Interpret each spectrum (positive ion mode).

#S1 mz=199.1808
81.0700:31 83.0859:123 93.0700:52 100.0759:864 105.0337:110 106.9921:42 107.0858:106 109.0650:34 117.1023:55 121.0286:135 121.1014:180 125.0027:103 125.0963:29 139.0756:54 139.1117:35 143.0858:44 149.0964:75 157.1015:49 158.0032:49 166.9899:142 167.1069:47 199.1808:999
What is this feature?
By mass alone: 117.1023 C5H13N2O+, 100.0759 C5H10NO+, 83.0859 C6H11+. It comes off at 7.6 min.

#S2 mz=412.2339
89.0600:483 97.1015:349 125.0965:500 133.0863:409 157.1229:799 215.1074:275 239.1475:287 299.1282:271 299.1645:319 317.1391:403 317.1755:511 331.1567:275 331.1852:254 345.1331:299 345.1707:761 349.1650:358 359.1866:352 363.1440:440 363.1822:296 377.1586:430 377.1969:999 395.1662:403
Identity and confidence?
By mass alone: 157.1229 C9H17O2+, 133.0863 C6H13O3+, 125.0965 C8H13O+, 97.1015 C7H13+, 89.0600 C4H9O2+. Often a marker: 133.0863 (polyethylene glycol unit), 89.0600 (polyethylene glycol unit); isomers are possible. It comes off at 7.5 min.

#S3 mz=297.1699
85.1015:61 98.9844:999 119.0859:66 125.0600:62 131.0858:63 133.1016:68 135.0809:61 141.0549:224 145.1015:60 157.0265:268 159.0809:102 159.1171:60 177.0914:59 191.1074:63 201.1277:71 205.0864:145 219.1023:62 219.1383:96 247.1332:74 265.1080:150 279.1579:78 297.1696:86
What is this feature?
By mass alone: 159.1171 C12H15+, 145.1015 C11H13+, 141.0549 C7H9O3+, 135.0809 C9H11O+, 133.1016 C10H13+, 131.0858 C10H11+, 125.0600 C7H9O2+, 119.0859 C9H11+, 85.1015 C6H13+. It comes off at 7.5 min.

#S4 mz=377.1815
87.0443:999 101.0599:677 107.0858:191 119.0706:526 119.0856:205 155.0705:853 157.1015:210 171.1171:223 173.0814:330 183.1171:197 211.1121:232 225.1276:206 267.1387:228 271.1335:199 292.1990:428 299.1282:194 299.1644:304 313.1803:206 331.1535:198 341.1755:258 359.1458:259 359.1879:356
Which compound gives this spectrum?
By mass alone: 173.0814 C8H13O4+, 171.1171 C13H15+, 157.1015 C12H13+, 155.0705 C8H11O3+, 119.0856 C9H11+, 119.0706 C5H11O3+, 107.0858 C8H11+, 101.0599 C5H9O2+, 87.0443 C4H7O2+. It comes off at 7.5 min.

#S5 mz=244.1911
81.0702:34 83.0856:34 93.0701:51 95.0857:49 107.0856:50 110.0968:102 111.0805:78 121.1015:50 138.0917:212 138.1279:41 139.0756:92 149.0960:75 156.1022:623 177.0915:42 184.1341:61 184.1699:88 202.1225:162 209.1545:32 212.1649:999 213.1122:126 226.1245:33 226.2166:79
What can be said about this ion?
By mass alone: 156.1022 C8H14NO2+, 111.0805 C7H11O+, 110.0968 C7H12N+. It comes off at 7.6 min.

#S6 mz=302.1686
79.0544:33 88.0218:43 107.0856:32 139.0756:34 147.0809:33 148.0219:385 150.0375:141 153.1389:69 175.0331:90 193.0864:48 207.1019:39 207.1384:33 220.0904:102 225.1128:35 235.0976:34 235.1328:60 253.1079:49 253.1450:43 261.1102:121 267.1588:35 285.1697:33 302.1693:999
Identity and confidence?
By mass alone: 107.0856 C8H11+, 79.0544 C6H7+. It comes off at 7.5 min.

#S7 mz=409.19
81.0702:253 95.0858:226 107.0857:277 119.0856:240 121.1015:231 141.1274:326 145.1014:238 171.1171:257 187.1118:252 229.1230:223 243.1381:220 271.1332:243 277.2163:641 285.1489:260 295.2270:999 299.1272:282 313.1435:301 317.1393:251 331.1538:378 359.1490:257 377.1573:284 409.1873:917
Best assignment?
Probably not a sample metabolite as such: calcium adduct ion, CaC17H36NO5Cl+. A better scan would help confirm this. It comes off at 7.7 min.

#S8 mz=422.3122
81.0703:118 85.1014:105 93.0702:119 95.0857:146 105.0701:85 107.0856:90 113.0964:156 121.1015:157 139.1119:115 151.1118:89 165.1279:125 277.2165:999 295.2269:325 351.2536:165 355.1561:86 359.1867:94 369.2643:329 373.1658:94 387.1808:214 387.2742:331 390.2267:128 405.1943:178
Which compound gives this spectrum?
By mass alone: 165.1279 C11H17O+, 151.1118 C10H15O+, 139.1119 C9H15O+, 121.1015 C9H13+, 113.0964 C7H13O+, 107.0856 C8H11+, 105.0701 C8H9+, 95.0857 C7H11+, 93.0702 C7H9+, 85.1014 C6H13+, 81.0703 C6H9+. It comes off at 7.5 min.

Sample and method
Source given for the study: environmental samples
Instrument: Q Exactive
Preparation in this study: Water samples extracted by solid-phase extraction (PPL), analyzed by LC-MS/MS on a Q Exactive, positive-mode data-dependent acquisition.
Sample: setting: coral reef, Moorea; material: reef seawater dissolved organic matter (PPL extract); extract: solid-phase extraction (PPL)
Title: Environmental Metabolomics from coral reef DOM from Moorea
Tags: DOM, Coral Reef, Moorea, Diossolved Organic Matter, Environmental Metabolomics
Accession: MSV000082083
